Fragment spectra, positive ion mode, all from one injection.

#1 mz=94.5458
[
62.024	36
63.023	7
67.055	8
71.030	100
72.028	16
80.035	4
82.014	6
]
No confident formula. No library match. The spectrum may be mixed. Eluted at 0.1 min. CE 40.

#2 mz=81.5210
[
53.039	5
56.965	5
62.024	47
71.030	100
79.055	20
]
No confident formula. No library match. The spectrum may be mixed. Eluted at 0.1 min. CE 40.

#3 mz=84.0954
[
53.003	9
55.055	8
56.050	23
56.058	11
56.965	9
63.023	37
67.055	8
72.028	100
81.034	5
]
No confident formula. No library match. The spectrum may be mixed. Eluted at 0.3 min. CE 40.

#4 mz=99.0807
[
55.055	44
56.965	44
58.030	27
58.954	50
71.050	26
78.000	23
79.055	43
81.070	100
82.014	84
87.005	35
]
Precursor loses H2O to 81.070. Ion formula probably C6H11O+. This scan alone may not settle the call. The spectrum may be mixed. Eluted at 0.3 min. CE 40.

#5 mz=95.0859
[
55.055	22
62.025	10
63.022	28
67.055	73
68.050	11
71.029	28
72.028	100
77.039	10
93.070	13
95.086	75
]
Precursor loses C2H4 to 67.055. By mass alone: 93.070 C7H9+, 67.055 C5H7+. No confident formula. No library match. The spectrum may be mixed. Eluted at 0.3 min. CE 40.

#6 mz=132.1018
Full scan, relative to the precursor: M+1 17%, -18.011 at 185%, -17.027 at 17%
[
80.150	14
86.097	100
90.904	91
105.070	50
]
Precursor loses CH2O2 to 86.097. C6H14NO2+; most likely C6H13NO2 as [M+H]+. No structure assigned. Much of the strong signal is not assigned to this ion. Eluted at 0.3 min. CE 40.

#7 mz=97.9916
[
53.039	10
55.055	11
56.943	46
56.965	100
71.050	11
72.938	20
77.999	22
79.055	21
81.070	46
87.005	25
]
No confident formula. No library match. The spectrum may be mixed. Eluted at 0.3 min. CE 40.

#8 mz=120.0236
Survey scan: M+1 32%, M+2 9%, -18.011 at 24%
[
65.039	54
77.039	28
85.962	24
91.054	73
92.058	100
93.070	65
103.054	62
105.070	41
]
No confident formula. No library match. Eluted at 0.3 min. CE 40.

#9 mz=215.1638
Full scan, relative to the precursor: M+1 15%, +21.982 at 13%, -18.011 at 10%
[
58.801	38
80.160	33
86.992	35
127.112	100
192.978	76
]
Ion formula probably C12H23O3+. Much of the strong signal is not assigned to this ion. Eluted at 0.3 min. CE 40.

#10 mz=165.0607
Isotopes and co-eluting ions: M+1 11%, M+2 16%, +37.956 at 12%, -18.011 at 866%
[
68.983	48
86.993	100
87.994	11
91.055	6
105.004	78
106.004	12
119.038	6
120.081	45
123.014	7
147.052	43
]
By mass alone: 120.081 C8H10N+, 91.055 C7H7+. Commonly read as 120.081 (phenylalanine immonium), though other structures fit. No confident formula. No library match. Eluted at 0.4 min. CE 40.

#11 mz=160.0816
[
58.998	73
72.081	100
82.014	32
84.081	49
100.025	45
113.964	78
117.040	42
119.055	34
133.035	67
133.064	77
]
No confident formula. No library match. The spectrum may be mixed. Eluted at 0.4 min. CE 40.

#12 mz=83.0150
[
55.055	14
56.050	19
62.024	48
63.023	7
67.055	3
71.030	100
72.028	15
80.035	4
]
No confident formula. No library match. The spectrum may be mixed. Eluted at 0.4 min. CE 40.

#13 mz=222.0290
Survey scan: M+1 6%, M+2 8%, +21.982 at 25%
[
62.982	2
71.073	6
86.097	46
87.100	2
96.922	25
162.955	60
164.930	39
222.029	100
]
Precursor loses C3H9N to 162.955. Assigned ions: 162.955 C2H5KO4P+, 86.097 C5H12N+. [M+K]+ of C5H14NO4P, probably Phosphocholine, C[N+](C)(C)CCOP(=O)([O-])O. Eluted at 0.4 min. CE 40.
Chance of each structure for C5H14NO4P [M+K]+: Phosphocholine, C[N+](C)(C)CCOP(=O)([O-])O 0.87; something else 0.13

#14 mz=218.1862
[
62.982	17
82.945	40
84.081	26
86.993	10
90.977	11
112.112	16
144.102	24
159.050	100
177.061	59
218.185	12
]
The ion is C10H24N3O2+. This scan alone may not settle the call. Much of the strong signal is not assigned to this ion. The spectrum may be mixed. Eluted at 0.4 min. CE 40.

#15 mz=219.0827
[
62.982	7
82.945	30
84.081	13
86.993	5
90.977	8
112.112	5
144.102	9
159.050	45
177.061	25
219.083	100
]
No confident formula. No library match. The spectrum may be mixed. Eluted at 0.5 min. CE 40.

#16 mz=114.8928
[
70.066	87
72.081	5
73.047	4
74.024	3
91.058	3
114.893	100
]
No confident formula. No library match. Eluted at 0.5 min. CE 40.

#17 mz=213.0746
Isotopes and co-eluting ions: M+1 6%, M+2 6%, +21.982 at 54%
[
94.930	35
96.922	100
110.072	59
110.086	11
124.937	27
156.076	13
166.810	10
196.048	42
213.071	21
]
Precursor loses NH3 to 196.048. The ion is C6H14KN4O2+. Another ion of the same compound would help confirm this. Eluted at 0.5 min. CE 40.

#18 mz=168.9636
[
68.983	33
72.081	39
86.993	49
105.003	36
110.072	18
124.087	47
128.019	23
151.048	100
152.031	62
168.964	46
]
No confident formula. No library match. The spectrum may be mixed. Eluted at 0.5 min. CE 40.

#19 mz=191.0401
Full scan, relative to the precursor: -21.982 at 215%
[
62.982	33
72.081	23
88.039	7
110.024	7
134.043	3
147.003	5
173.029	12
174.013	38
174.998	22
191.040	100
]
Precursor loses NH3 to 174.013, H2O to 173.029. No confident formula. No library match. Eluted at 0.5 min. CE 40.

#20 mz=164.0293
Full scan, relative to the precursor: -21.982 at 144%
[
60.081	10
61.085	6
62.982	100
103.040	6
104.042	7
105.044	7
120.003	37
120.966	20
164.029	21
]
No confident formula. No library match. Eluted at 0.5 min. CE 40.

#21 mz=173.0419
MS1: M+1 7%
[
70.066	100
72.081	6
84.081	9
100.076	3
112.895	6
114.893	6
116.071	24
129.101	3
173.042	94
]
No confident formula. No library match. Eluted at 0.5 min. CE 40.

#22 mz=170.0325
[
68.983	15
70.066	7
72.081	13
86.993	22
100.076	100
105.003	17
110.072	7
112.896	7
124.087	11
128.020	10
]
The ion is C4H9KN3O2+. Another ion of the same compound would help confirm this. Much of the strong signal is not assigned to this ion. The spectrum may be mixed. Eluted at 0.5 min. CE 40.

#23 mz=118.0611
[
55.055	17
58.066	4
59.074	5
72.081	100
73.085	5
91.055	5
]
The ion is C3H8N3O2+. This scan alone may not settle the call. Much of the strong signal is not assigned to this ion. The spectrum may be mixed. Eluted at 0.6 min. CE 40.

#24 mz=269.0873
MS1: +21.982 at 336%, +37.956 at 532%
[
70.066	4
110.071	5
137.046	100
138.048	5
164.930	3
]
Precursor loses C5H8O4 to 137.046. Assigned ions: 110.071 C5H8N3+, 70.066 C4H8N+. [M+H]+ of C10H12N4O5, probably Inosine, O=c1nc[nH]c2c1ncn2C1OC(CO)C(O)C1O. Eluted at 0.6 min. CE 40.
Chance of each structure for C10H12N4O5 [M+H]+: Inosine, O=c1nc[nH]c2c1ncn2C1OC(CO)C(O)C1O 0.88; something else 0.12

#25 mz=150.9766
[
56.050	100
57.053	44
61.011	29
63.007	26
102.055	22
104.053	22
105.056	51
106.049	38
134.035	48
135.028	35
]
No confident formula. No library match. The spectrum may be mixed. Eluted at 0.7 min. CE 40.

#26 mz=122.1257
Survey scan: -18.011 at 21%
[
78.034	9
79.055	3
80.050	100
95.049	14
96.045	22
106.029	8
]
No confident formula. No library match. Eluted at 0.7 min. CE 40.

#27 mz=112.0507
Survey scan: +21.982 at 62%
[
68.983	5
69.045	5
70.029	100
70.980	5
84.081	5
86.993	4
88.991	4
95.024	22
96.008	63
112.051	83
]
Precursor loses NH3 to 95.024. Fragment formulas: 95.024 C4H3N2O+, 70.029 C3H4NO+, 69.045 C3H5N2+. [M+H]+ of C4H5N3O, probably Cytosine, N=c1ccnc(O)[nH]1. Likely class: Diazines. Eluted at 0.7 min. CE 40.
Chance of each structure for C4H5N3O [M+H]+: Cytosine, N=c1ccnc(O)[nH]1 0.71; Isocytosine, Nc1nc(=O)cc[nH]1 0.04; something else 0.25

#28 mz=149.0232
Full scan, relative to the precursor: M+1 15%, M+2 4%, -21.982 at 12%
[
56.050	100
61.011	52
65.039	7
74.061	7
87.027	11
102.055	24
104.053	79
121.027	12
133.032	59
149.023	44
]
Ion formula probably C8H5O3+. Possibly formed in the source. Much of the strong signal is not assigned to this ion. Eluted at 0.8 min. CE 40.

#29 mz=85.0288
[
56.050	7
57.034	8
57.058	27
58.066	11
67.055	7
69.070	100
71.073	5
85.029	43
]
No confident formula. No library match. The spectrum may be mixed. Eluted at 0.8 min. CE 40.

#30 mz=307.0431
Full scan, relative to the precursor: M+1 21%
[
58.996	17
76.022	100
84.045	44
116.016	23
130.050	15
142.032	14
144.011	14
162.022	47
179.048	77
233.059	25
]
Ion formula probably C10H12KN4O5+. Another ion of the same compound would help confirm this. Much of the strong signal is not assigned to this ion. Eluted at 0.8 min. CE 40.

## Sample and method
Organism: Homo sapiens
MS platform: Thermo Q Exactive HF-X Orbitrap
Strain: SNU-668 Erastin-resistant
Genotype: ESRP1 knockdown (shRNA)
Method: positive ion mode
Material: gastric cancer cells
Sample metadata: chromatography: Reversed phase; ACQUITY UPLC HSS T3 (100 x 2.1 mm, 1.8 µm); treatment: Knockout
Study: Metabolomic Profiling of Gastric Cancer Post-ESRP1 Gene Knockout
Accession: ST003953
